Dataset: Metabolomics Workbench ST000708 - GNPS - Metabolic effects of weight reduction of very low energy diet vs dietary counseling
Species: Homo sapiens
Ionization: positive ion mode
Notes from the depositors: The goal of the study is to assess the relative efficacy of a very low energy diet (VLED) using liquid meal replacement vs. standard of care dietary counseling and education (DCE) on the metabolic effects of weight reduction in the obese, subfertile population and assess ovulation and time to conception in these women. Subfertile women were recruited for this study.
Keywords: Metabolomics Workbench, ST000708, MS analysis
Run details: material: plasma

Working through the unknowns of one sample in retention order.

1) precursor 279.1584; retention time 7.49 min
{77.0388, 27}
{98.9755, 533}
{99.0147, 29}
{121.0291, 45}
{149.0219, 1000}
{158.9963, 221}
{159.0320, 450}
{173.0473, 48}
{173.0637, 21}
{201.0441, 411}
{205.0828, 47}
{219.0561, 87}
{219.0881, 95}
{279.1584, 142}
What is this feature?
Probably not a sample metabolite as such: calcium adduct ion, CaC10H27N2O4+.

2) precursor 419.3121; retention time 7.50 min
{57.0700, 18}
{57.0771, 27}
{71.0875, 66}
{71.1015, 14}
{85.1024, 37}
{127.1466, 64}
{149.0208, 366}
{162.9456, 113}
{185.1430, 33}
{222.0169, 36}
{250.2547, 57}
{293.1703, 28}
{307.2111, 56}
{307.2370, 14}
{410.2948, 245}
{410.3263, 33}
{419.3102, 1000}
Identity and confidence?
Best ion formula, uncertain: C24H44NaO4+.

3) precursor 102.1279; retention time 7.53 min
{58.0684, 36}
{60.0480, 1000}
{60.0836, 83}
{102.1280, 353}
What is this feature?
Best ion formula, uncertain: C6H16N+. Some main peaks are unassigned, so the spectrum may be mixed.

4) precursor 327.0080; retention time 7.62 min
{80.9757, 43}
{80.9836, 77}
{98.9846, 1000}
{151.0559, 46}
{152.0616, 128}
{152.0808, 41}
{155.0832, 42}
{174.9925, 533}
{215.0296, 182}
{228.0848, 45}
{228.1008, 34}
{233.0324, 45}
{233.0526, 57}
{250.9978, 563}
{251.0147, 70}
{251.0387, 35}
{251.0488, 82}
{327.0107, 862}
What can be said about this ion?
Best ion formula, uncertain: C9H19Cl3O4P+. This spectrum alone may not be enough to confirm it.

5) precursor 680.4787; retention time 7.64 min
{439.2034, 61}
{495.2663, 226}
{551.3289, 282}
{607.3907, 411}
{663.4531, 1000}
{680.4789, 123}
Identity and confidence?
[M+NH4]+ of C42H63O4P, probably Tris(2,4-di-tert-butylphenyl)phosphate, CC(C)(C)c1ccc(OP(=O)(Oc2ccc(C(C)(C)C)cc2C(C)(C)C)Oc2ccc(C(C)(C)C)cc2C(C)(C)C)c(C(C)(C)C)c1.
Structure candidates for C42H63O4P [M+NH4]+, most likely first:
- Tris(2,4-di-tert-butylphenyl)phosphate, CC(C)(C)c1ccc(OP(=O)(Oc2ccc(C(C)(C)C)cc2C(C)(C)C)Oc2ccc(C(C)(C)C)cc2C(C)(C)C)c(C(C)(C)C)c1: 0.73
- tris(3,5-ditert-butylphenyl) phosphate, CC(C)(C)c1cc(OP(=O)(Oc2cc(C(C)(C)C)cc(C(C)(C)C)c2)Oc2cc(C(C)(C)C)cc(C(C)(C)C)c2)cc(C(C)(C)C)c1: 0.04
- other: 0.23
Fragment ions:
- m/z 680.4789 C42H67NO4P+ precursor
- m/z 663.4531 C42H64O4P+
- m/z 607.3907 C38H56O4P+
- m/z 551.3289 C34H48O4P+
- m/z 495.2663 C30H40O4P+
- m/z 439.2034 C26H32O4P+

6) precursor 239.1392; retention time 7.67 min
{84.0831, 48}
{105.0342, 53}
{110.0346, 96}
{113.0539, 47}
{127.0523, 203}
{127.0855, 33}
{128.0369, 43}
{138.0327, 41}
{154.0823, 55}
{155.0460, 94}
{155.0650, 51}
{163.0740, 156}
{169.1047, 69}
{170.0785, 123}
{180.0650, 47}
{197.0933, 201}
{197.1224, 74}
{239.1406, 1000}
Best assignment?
Best ion formula, uncertain: C12H19N2O3+. This spectrum alone may not be enough to confirm it.

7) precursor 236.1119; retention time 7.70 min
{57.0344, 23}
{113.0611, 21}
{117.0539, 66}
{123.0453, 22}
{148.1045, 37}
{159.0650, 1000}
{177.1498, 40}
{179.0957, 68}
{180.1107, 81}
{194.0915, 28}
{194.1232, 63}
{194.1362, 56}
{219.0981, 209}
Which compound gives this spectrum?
Low-mass fragments fit 117.0539 C5H9O3+. Candidate ion formulas, none certain: C9H18NO6+ (score 0.37, explains 38%).

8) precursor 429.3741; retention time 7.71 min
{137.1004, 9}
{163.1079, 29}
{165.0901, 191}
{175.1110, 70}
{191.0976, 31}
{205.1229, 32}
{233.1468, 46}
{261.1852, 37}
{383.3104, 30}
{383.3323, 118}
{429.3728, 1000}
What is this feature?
Best ion formula, uncertain: C29H49O2+. This scan alone may not settle the call.
Fragment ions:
- m/z 429.3728 C29H49O2+ precursor
- m/z 383.3323 C27H43O+
- m/z 261.1852 C17H25O2+
- m/z 205.1229 C13H17O2+
- m/z 175.1110 C12H15O+
- m/z 165.0901 C10H13O2+

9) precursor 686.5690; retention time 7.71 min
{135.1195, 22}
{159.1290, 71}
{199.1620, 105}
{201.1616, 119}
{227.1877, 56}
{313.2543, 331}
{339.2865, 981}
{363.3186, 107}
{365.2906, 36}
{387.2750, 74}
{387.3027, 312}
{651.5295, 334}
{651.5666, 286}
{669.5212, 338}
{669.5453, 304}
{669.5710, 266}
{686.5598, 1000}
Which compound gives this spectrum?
Neutral losses: NH3 to 669.5453, H2O + NH3 to 651.5295.

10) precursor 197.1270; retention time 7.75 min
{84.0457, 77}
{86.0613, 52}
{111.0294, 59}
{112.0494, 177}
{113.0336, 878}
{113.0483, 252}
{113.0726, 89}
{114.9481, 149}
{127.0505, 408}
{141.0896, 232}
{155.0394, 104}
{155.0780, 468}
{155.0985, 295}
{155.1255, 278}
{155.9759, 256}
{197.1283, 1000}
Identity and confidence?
Best ion formula, uncertain: C10H17N2O2+. This spectrum alone may not be enough to confirm it.

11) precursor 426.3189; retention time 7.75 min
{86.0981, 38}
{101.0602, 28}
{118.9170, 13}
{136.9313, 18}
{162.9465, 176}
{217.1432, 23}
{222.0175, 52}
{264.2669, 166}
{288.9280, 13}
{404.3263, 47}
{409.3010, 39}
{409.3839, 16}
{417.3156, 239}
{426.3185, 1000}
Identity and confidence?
Neutral losses: C6H10O5 to 264.2669. Low-mass fragments fit 101.0602 C5H9O2+.

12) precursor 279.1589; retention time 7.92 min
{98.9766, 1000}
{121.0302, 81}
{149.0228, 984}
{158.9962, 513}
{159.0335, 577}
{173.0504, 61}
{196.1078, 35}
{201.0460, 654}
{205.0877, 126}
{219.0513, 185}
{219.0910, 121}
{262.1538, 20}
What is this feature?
Probably not a sample metabolite as such: calcium adduct ion, CaC10H27N2O4+.

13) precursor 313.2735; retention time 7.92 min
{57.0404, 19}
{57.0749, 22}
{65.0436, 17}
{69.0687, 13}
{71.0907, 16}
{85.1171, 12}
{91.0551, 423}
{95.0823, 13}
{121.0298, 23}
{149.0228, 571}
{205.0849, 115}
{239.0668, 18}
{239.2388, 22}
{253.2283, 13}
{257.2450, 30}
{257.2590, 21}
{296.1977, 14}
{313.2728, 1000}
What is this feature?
Ion formula C19H37O3+; adduct and structure open. May be an in-source fragment.

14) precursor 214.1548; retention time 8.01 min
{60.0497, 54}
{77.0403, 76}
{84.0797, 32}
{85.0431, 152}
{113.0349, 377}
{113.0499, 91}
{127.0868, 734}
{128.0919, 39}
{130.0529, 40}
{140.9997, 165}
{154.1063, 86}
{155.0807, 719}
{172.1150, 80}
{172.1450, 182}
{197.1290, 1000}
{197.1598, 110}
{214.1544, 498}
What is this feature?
Best ion formula, uncertain: C10H20N3O2+.
Fragment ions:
- m/z 214.1544 C10H20N3O2+ precursor
- m/z 197.1290 C10H17N2O2+
- m/z 172.1450 C8H18N3O+
- m/z 155.0807 C7H11N2O2+
- m/z 127.0868 C6H11N2O+
- m/z 113.0349 C4H5N2O2+

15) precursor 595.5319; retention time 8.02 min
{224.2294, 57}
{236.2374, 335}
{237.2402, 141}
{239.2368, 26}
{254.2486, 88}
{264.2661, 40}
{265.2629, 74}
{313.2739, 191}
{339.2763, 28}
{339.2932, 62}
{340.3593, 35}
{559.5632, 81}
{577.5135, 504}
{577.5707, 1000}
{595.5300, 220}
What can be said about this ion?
Best ion formula, uncertain: C37H71O5+. Some main peaks are unassigned, so the spectrum may be mixed.

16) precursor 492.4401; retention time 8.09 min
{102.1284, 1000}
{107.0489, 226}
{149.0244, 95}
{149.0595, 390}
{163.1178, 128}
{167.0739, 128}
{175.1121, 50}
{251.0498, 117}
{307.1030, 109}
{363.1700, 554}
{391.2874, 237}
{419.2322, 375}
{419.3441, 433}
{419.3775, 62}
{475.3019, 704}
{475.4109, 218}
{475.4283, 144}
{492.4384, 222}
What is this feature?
Best ion formula, uncertain: C31H58NO3+. This ion alone may not settle the call.

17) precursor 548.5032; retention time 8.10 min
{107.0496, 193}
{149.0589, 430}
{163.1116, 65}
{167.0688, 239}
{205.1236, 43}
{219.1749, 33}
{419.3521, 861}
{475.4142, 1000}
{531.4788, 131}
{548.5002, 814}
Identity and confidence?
[M+NH4]+ of C35H62O3; probably Irganox 1076, CCCCCCCCCCCCCCCCCCOC(=O)CCc1cc(C(C)(C)C)c(O)c(C(C)(C)C)c1 or a near isomer. Class: Fatty Acyls.
Structure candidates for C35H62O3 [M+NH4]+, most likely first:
- Irganox 1076, CCCCCCCCCCCCCCCCCCOC(=O)CCc1cc(C(C)(C)C)c(O)c(C(C)(C)C)c1: 0.39
- octadecyl 3-(2,3-ditert-butyl-4-hydroxyphenyl)propanoate, CCCCCCCCCCCCCCCCCCOC(=O)CCc1ccc(O)c(C(C)(C)C)c1C(C)(C)C: 0.03
- other: 0.58
Fragment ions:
- m/z 548.5002 C35H66NO3+ precursor
- m/z 531.4788 C35H63O3+
- m/z 475.4142 C31H55O3+
- m/z 419.3521 C27H47O3+
- m/z 205.1236 C13H17O2+
- m/z 163.1116 C11H15O+
- m/z 149.0589 C9H9O2+
- m/z 107.0496 C7H7O+

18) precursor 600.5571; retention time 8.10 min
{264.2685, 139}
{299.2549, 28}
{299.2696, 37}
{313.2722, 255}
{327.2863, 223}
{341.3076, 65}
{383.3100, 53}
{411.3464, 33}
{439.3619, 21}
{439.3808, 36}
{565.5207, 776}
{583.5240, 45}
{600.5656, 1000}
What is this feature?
Neutral losses: H2O + NH3 to 565.5207. Candidate ion formulas, none certain: C36H74NO5+ (score 0.71, explains 47%). The first would be C36H70O5 as [M+NH4]+. If C36H74NO5+: peaks explained: 565.5207 C36H69O4+, 341.3076 C21H41O3+, 313.2722 C19H37O3+, 264.2685 C18H34N+. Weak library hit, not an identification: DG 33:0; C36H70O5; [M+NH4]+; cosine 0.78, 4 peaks.

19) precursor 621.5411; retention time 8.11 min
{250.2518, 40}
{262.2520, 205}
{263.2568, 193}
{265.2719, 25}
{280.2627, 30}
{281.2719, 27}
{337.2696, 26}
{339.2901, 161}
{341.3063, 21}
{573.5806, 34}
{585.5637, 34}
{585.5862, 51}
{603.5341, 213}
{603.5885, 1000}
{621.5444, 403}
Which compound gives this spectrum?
Best ion formula, uncertain: C39H73O5+. Some main peaks are unassigned, so the spectrum may be mixed.

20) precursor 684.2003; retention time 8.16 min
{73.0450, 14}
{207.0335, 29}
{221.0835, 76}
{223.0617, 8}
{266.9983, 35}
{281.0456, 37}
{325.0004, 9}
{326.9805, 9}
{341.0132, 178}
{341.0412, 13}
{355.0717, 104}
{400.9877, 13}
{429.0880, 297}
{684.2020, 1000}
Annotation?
Reads as siloxane background ion.

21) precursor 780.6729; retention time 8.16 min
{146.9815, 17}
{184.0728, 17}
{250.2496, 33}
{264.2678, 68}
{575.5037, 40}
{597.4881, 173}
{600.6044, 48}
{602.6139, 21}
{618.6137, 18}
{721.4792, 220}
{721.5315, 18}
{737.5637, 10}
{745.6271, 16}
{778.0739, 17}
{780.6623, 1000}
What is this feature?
Ion formula C47H90NO7+; adduct and structure open. This scan alone may not settle the call.

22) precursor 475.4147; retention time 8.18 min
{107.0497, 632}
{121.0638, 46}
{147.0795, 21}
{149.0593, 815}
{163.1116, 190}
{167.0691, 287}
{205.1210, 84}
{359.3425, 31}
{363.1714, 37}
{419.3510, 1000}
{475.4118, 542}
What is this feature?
Tentatively octadecyl 3-(3-tert-butyl-4-hydroxyphenyl)propanoate, CCCCCCCCCCCCCCCCCCOC(=O)CCc1ccc(O)c(C(C)(C)C)c1 or a related isomer (C31H54O3, [M+H]+).
Structure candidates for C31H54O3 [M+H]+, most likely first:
- octadecyl 3-(3-tert-butyl-4-hydroxyphenyl)propanoate, CCCCCCCCCCCCCCCCCCOC(=O)CCc1ccc(O)c(C(C)(C)C)c1: 0.58
- tetradecyl 3-(3,5-ditert-butyl-4-hydroxyphenyl)propanoate, CCCCCCCCCCCCCCOC(=O)CCc1cc(C(C)(C)C)c(O)c(C(C)(C)C)c1: 0.06
- octadecan-2-yl 3-(3-tert-butyl-4-hydroxyphenyl)propanoate, CCCCCCCCCCCCCCCCC(C)OC(=O)CCc1ccc(O)c(C(C)(C)C)c1: 0.04
- octadecyl 3-(2-tert-butyl-4-hydroxyphenyl)propanoate, CCCCCCCCCCCCCCCCCCOC(=O)CCc1ccc(O)cc1C(C)(C)C: 0.04
- other: 0.28
Fragment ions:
- m/z 475.4118 C31H55O3+ precursor
- m/z 419.3510 C27H47O3+
- m/z 205.1210 C13H17O2+
- m/z 163.1116 C11H15O+
- m/z 149.0593 C9H9O2+
- m/z 121.0638 C8H9O+
- m/z 107.0497 C7H7O+

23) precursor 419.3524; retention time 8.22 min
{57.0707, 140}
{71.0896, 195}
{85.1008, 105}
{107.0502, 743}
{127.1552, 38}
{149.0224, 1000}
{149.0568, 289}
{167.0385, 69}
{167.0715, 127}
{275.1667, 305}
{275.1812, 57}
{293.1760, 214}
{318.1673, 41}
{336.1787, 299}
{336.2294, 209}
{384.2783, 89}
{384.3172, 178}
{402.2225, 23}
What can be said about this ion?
Neutral losses: H2O + NH3 to 384.3172. Low-mass fragments fit 107.0502 C7H7O+, 85.1008 C6H13+, 57.0707 C4H9+.

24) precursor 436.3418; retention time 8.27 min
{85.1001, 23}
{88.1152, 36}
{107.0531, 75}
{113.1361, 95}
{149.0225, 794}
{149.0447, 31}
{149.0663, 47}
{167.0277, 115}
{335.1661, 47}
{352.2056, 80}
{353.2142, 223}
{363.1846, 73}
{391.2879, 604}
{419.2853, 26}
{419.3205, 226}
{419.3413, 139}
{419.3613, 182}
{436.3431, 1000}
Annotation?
Best ion formula, uncertain: C26H46NO4+.

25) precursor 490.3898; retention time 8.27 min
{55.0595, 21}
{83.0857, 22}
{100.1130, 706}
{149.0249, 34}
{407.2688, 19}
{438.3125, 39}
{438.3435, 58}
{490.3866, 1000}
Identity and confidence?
Best ion formula, uncertain: C30H52NO4+.
Structure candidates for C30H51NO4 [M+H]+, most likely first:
- CC1CCCN(C(=O)CCC(C)C2CCC3C4C(O)CC5CC(O)CCC5(C)C4CC(O)C23C)C1: 0.09
- CCOC(=O)C1CCC2C3CCC4CC(O)C(OCC)CC4(C)C3C(NC3CCCCC3)CC12C: 0.05
- CC(CCC(=O)NC1CCCCC1)C1CCC2C3C(O)CC4CC(O)CCC4(C)C3CC(O)C12C: 0.04
- other: 0.82
Fragment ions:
- m/z 490.3866 C30H52NO4+ precursor
- m/z 100.1130 C6H14N+
